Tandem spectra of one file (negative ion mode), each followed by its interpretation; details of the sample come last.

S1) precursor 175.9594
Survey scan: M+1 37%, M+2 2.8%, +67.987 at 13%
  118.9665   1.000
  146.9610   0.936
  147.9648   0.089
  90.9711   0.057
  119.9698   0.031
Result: Reads as inorganic or metal-containing ion. Estimated probability 0.80. Retention time: 8.8 min. Energy setting: 40.

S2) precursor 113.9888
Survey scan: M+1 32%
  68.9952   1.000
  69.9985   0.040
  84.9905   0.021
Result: Likely Trifluoroacetic acid, O=C(O)C(F)(F)F (C2HF3O2, [M-H]-). The selected precursor is its M+1 isotope peak. Estimated probability 0.77. Retention time: 8.9 min. Energy setting: 40.

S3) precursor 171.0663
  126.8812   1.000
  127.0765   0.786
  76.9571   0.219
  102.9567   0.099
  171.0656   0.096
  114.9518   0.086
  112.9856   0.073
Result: Composition C8H11O4-; not identified further. A better scan would help confirm this. Some main peaks are unassigned, so the spectrum may be mixed. The spectrum may be mixed. Retention time: 8.9 min. Energy setting: 40.

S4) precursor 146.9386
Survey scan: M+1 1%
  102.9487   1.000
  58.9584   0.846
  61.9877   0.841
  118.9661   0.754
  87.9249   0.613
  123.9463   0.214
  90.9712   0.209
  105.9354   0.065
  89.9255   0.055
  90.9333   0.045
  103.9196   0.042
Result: Reads as inorganic or metal-containing ion. Estimated probability 0.80. Retention time: 8.9 min. Energy setting: 40.

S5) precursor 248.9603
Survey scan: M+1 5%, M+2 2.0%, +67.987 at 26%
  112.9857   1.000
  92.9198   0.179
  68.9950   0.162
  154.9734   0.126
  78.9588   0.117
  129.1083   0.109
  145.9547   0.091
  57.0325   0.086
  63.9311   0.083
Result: Reads as inorganic or metal-containing ion. Estimated probability 0.80. Retention time: 8.9 min. Energy setting: 40.

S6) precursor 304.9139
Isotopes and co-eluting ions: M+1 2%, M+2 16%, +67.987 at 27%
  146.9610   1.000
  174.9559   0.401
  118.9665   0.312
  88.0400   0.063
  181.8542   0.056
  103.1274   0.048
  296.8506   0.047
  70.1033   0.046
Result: Reads as inorganic or metal-containing ion. Estimated probability 0.80. Retention time: 8.9 min. Energy setting: 40.

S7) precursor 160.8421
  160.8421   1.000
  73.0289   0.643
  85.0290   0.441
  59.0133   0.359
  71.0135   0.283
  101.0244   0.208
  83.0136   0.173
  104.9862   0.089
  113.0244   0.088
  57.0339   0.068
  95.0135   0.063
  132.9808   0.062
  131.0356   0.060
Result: No confident formula. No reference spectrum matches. The spectrum may be mixed. Retention time: 8.9 min. Energy setting: 40.

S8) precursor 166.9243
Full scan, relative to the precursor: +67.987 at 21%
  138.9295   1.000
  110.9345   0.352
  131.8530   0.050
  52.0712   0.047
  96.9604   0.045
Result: Reads as inorganic or metal-containing ion. Estimated probability 0.80. Retention time: 8.9 min. Energy setting: 40.

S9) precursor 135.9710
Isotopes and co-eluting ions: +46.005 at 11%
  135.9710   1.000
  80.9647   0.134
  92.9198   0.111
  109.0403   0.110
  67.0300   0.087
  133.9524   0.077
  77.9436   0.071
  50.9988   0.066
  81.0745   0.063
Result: Tentative composition C2H2NO4S-. Retention time: 8.9 min. Energy setting: 40.

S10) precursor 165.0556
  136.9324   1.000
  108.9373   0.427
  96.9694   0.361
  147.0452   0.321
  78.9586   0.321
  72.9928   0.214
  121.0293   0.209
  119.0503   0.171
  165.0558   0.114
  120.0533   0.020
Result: Composition C9H9O3-; not identified further. A better scan would help confirm this. Some main peaks are unassigned, so the spectrum may be mixed. The spectrum may be mixed. Retention time: 8.9 min. Energy setting: 40.

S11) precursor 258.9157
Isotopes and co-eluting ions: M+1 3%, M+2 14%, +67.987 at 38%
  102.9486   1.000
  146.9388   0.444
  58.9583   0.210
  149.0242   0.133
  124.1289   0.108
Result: Reads as inorganic or metal-containing ion. Estimated probability 0.80. Retention time: 8.9 min. Energy setting: 40.

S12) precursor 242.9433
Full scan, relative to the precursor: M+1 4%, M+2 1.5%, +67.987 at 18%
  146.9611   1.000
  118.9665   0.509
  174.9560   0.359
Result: Reads as inorganic or metal-containing ion. A better scan would help confirm this. Estimated probability 0.78. Retention time: 8.9 min. Energy setting: 40.

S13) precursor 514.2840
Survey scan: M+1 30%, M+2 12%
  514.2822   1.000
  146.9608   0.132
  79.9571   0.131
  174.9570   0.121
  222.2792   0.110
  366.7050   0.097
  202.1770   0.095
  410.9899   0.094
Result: Tentative composition C26H44NO7S-. A better scan would help confirm this. Retention time: 9.0 min. Energy setting: 40.

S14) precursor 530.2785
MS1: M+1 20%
  530.2778   1.000 [C26H44NO8S- precursor]
  403.1609   0.250
  432.2052   0.216 [C20H34NO7S-]
  232.1470   0.208 [C15H20O2-•]
Result: Ion C26H44NO8S-, likely [M-H]- of C26H45NO8S; structure open. A better scan would help confirm this. Estimated probability 0.91. Retention time: 9.0 min. Energy setting: 40.
Structure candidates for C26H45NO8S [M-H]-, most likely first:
  0.10 CC(CCC(=O)NCCS(=O)(=O)O)C1CCC2C3C(O)CC4C(O)C(O)CCC4(C)C3CC(O)C12C
  0.03 CC(CC(O)C(=O)NCCS(=O)(=O)O)C1CC(O)C2C3C(O)CC4CC(O)CCC4(C)C3CCC12C
  0.03 CC(CCC(=O)NCCS(=O)(=O)O)C1CCC2(O)C3C(O)CC4CC(O)CC(O)C4(C)C3CCC12C
  0.03 CC(CCC(=O)NCCS(=O)(=O)O)C1CCC2C3C(O)C(O)C4CC(O)CCC4(C)C3CC(O)C12C (in silico)
  0.81 something else

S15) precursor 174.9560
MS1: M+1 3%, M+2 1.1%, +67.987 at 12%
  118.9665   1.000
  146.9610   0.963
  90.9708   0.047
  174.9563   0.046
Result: Likely calcium adduct ion: CaC3H3O6-. Estimated probability 0.89. Retention time: 9.0 min. Energy setting: 40.

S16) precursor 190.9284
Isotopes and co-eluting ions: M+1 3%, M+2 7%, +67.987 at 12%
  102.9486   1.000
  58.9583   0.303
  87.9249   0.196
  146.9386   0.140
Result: Reads as inorganic or metal-containing ion. Estimated probability 0.80. Retention time: 9.0 min. Energy setting: 40.

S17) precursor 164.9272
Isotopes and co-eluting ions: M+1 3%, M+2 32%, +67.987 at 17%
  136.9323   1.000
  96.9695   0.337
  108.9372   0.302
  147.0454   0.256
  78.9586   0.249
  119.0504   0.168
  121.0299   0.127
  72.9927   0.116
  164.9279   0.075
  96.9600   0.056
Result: Reads as inorganic or metal-containing ion. A better scan would help confirm this. Estimated probability 0.78. Retention time: 9.0 min. Energy setting: 40.

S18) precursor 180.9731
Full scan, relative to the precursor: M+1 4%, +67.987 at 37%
  92.9197   1.000
  92.9937   0.957
  112.9857   0.860 [C2F3O2-]
  136.9838   0.842 [C2HF3NaO2-]
  68.9952   0.532 [CF3-]
  96.9600   0.268
  136.9098   0.230
  86.9861   0.113 [CHFNaO2-]
  180.9738   0.078 [C3HF3NaO4- precursor]
  83.0247   0.075
  59.0131   0.056
  56.0872   0.045
  111.0356   0.044
  93.8911   0.044
  147.1915   0.043
Result: Tentative composition C3HF3NaO4-. This ion alone may not settle the call. Estimated probability 0.87. Retention time: 9.0 min. Energy setting: 40.

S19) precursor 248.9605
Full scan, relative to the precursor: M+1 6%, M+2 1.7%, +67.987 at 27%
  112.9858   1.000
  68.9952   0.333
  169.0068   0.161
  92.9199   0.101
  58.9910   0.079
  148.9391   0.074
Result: Reads as inorganic or metal-containing ion. Estimated probability 0.80. Retention time: 9.1 min. Energy setting: 40.

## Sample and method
Organism or sample type: Canis lupus familiaris
Mass spectrometer: Thermo Q Exactive Orbitrap
Run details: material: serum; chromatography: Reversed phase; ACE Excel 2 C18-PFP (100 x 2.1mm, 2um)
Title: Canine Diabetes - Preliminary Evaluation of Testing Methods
